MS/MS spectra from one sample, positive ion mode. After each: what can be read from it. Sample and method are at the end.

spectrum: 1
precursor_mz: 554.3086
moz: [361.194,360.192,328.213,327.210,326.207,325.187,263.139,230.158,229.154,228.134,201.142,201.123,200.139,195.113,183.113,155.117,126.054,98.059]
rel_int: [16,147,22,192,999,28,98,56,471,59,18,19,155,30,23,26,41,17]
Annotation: Likely formula C26H43N5O8 ([M+H]+, ion C26H44N5O8+). Class: Polypeptides. (p = 0.90). Eluted at 314 s.
Candidates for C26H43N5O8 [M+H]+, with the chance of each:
CCC(C)C(NC(=O)C1CCCN1C(=O)C1CCCN1C(=O)C(NC(=O)C(N)CC(=O)O)C(C)CC)C(=O)O (in silico), p=0.08
CCC(C)C(NC(=O)C(N)CC(=O)O)C(=O)N1CCCC1C(=O)N1CCCC1C(=O)NC(CC(C)C)C(=O)O (in silico), p=0.03
none of these, p=0.89
Fragment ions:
229.154 = C11H21N2O3+
200.139 = C9H18N3O2+
126.054 = C6H8NO2+

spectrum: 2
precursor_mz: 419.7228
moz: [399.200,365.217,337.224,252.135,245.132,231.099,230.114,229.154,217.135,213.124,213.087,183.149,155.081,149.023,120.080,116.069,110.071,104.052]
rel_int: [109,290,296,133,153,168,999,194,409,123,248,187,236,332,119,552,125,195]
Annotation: Fragments with one fitting formula: 116.069 C5H10NO2+. Eluted at 315 s.

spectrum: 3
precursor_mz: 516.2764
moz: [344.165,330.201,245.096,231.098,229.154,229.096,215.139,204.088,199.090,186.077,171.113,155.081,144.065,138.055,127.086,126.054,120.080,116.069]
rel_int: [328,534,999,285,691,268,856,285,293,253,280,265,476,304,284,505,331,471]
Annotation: Best ion formula, uncertain: C26H38N5O6+. (p = 0.51). Eluted at 316 s.
Fragment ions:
344.165 = C23H22NO2+
245.096 = C18H13O+
229.154 = C11H21N2O3+
229.096 = C13H13N2O2+
215.139 = C10H19N2O3+
171.113 = C8H15N2O2+
155.081 = C7H11N2O2+
144.065 = C6H10NO3+
138.055 = C7H8NO2+
127.086 = C6H11N2O+
126.054 = C6H8NO2+
116.069 = C5H10NO2+

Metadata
Species: Photorhabdus or Xenorhabdus
MS platform: impact
Preparation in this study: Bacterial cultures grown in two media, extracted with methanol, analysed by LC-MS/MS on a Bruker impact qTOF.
Extract: methanol
Material: bacterial culture extract
Method: Bruker impact qTOF LC-MS/MS
Study: PhotoXeno Thai screen
